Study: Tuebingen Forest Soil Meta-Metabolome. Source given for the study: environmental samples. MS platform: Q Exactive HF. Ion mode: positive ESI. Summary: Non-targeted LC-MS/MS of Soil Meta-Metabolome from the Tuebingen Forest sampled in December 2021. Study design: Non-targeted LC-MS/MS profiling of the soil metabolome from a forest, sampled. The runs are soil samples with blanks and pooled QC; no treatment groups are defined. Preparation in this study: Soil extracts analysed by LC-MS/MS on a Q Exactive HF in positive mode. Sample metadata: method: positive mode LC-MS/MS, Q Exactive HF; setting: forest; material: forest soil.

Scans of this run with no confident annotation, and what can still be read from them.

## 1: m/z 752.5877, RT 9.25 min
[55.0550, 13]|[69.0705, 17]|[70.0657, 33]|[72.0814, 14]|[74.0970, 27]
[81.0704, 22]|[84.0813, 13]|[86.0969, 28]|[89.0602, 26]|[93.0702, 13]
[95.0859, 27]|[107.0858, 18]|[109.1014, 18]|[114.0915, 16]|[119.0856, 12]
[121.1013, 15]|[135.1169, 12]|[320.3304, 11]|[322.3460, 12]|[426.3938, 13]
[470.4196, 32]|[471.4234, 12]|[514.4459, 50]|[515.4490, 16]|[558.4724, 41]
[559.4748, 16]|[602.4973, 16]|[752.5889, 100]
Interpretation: Fragments with one fitting formula: 119.0856 C9H11+, 114.0915 C6H12NO+, 109.1014 C8H13+, 107.0858 C8H11+, 95.0859 C7H11+, 93.0702 C7H9+, 89.0602 C4H9O2+, 86.0969 C5H12N+, 84.0813 C5H10N+, 81.0704 C6H9+.

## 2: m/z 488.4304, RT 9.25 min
[55.0549, 6] (C4H7+)|[69.0704, 7] (C5H9+)|[70.0657, 20] (C4H8N+)|[72.0813, 7] (C4H10N+)|[83.0860, 5] (C6H11+)
[84.0812, 5] (C5H10N+)|[86.0968, 6] (C5H12N+)|[88.0761, 4] (C4H10NO+)|[89.0601, 4]|[114.0915, 3] (C6H12NO+)
[132.1019, 24] (C6H14NO2+)|[146.1174, 13] (C7H16NO2+)|[176.1280, 6] (C8H18NO3+)|[190.1436, 3] (C9H20NO3+)|[320.3306, 5]
[338.3411, 4] (C22H44NO+)|[382.3673, 76] (C24H48NO2+)|[383.3708, 23]|[426.3934, 35] (C26H52NO3+ loss of C2H6O2)|[427.3971, 12]
[488.4303, 100] (precursor)
Interpretation: Tentative composition C28H58NO5+. Estimated probability 0.61.

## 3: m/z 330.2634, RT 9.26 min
[55.0550, 13] (C4H7+)|[57.0706, 33] (C4H9+)|[67.0548, 16] (C5H7+)|[69.0704, 26] (C5H9+)|[71.0861, 21] (C5H11+)
[76.0399, 100] (C2H6NO2+)|[81.0704, 27] (C6H9+)|[83.0861, 23] (C6H11+)|[93.0703, 17] (C7H9+)|[95.0859, 31] (C7H11+)
[97.1015, 17] (C7H13+)|[106.0502, 17] (C3H8NO3+)|[107.0858, 24] (C8H11+)|[109.1013, 21] (C8H13+)|[119.0855, 12] (C9H11+)
[121.1013, 25]|[135.1166, 16]|[145.1012, 11]|[147.0806, 14] (C10H11O+)|[203.1065, 20]
[267.1738, 16]|[268.2998, 57]|[269.1894, 15]|[269.3022, 12]|[285.1843, 16]
[287.2001, 16]|[313.1806, 11]|[315.1949, 17]
Interpretation: Ion C18H36NO4+, likely [M+H]+ of C18H35NO4; structure open. Estimated probability 0.72.
Structure candidates for C18H35NO4 [M+H]+, most likely first: Ser-C15:0, CCCCCCCCCCCCCCC(=O)NC(CO)C(=O)O (in silico) 8%; 3-hydroxyhexadecanoyl glycine, CCCCCCCCCCCCCC(O)CC(=O)NCC(=O)O 4%; CCCCCCCCCCCCCCC(O)C(=O)NCC(=O)O (in silico) 3%; not listed 85%

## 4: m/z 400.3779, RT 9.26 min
[55.0549, 6] (C4H7+)|[57.0706, 2] (C4H9+)|[69.0705, 7] (C5H9+)|[70.0657, 13] (C4H8N+)|[83.0860, 5] (C6H11+)
[88.0761, 41] (C4H10NO+)|[102.0917, 15] (C5H12NO+)|[338.3413, 57] (C22H44NO+ loss of C2H6O2)|[339.3448, 15]|[382.3672, 5]
[400.3781, 100] (precursor)
Interpretation: Ion C24H50NO3+, likely [M+H]+ of C24H49NO3; structure open. Class: Organonitrogen compounds. Estimated probability 0.73.
Structure candidates, most likely first: CCCCCCCCC=CCCCCCCCCN(CCO)CCOCCO as [M+H]+ 34%; tris(2-hydroxyethyl)-[(Z)-octadec-9-enyl]azanium, CCCCCCCCC=CCCCCCCCC[N+](CCO)(CCO)CCO as [M]+ 4%; not listed 62%

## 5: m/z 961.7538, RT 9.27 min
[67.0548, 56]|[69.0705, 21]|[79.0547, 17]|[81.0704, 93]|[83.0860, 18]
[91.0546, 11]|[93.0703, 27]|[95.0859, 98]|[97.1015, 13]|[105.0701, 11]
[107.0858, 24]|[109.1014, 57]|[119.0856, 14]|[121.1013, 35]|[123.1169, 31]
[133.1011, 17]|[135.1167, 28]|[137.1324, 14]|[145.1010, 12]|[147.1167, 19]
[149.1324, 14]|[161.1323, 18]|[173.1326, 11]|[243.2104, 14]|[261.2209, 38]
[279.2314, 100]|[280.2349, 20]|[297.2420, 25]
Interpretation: Fragments with one fitting formula: 173.1326 C13H17+, 161.1323 C12H17+, 149.1324 C11H17+, 137.1324 C10H17+, 119.0856 C9H11+, 109.1014 C8H13+, 107.0858 C8H11+, 105.0701 C8H9+, 97.1015 C7H13+, 95.0859 C7H11+, 93.0703 C7H9+, 91.0546 C7H7+, 83.0860 C6H11+, 81.0704 C6H9+, 79.0547 C6H7+.

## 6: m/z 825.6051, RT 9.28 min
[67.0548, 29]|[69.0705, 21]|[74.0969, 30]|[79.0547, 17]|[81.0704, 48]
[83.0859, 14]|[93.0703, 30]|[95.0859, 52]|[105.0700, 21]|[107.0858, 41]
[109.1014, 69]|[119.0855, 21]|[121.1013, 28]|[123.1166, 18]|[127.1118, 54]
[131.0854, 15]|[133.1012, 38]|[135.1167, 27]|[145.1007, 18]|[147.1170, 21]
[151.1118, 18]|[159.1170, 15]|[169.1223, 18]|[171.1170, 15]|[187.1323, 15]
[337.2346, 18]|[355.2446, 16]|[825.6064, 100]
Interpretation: Fragments with one fitting formula: 171.1170 C13H15+, 169.1223 C10H17O2+, 151.1118 C10H15O+, 127.1118 C8H15O+, 119.0855 C9H11+, 109.1014 C8H13+, 107.0858 C8H11+, 105.0700 C8H9+, 95.0859 C7H11+, 93.0703 C7H9+, 83.0859 C6H11+, 81.0704 C6H9+, 79.0547 C6H7+, 74.0969 C4H12N+.

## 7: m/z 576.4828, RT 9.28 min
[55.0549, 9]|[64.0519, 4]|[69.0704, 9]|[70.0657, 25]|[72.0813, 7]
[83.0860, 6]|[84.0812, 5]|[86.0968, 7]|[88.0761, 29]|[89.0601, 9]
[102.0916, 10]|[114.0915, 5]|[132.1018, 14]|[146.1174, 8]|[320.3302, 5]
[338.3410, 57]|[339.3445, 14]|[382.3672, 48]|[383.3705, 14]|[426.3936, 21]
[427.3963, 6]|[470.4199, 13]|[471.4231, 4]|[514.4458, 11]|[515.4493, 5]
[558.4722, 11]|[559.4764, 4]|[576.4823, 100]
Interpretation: Losses from the precursor: H2O to 558.4722. Tentative formulas, best first: C32H66NO7+, score 0.92. The first would be C32H65NO7 as [M+H]+. If C32H66NO7+: main product ions: 558.4722 C32H64NO6+, 514.4458 C30H60NO5+, 470.4199 C28H56NO4+, 426.3936 C26H52NO3+, 382.3672 C24H48NO2+, 146.1174 C7H16NO2+, 132.1018 C6H14NO2+, 114.0915 C6H12NO+, 102.0916 C5H12NO+, 88.0761 C4H10NO+, 86.0968 C5H12N+, 84.0812 C5H10N+, 83.0860 C6H11+, 72.0813 C4H10N+, 70.0657 C4H8N+, 69.0704 C5H9+, 55.0549 C4H7+.

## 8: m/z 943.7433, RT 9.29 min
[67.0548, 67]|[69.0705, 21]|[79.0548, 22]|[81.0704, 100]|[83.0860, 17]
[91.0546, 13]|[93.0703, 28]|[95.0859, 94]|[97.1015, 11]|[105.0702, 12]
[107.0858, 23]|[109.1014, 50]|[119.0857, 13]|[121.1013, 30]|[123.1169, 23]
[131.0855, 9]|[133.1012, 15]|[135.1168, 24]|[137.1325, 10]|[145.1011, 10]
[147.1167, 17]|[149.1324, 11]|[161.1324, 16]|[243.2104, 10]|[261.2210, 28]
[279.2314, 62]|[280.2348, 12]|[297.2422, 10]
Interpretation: Fragments with one fitting formula: 161.1324 C12H17+, 149.1324 C11H17+, 137.1325 C10H17+, 119.0857 C9H11+, 109.1014 C8H13+, 107.0858 C8H11+, 105.0702 C8H9+, 97.1015 C7H13+, 95.0859 C7H11+, 93.0703 C7H9+, 91.0546 C7H7+, 83.0860 C6H11+, 81.0704 C6H9+, 79.0548 C6H7+.
